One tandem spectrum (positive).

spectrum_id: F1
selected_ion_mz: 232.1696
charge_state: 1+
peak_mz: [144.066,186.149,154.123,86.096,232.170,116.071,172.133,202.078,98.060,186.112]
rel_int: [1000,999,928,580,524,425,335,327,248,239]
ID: The ion is C15H22NO+. A better scan would help confirm this. Much of the strong signal is not assigned to this ion. Retention time: 3.6 min.

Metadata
Source given for the study: environmental samples
Method: laboratory 19
Extract: PPL solid-phase extraction
Material: algae extract
Title: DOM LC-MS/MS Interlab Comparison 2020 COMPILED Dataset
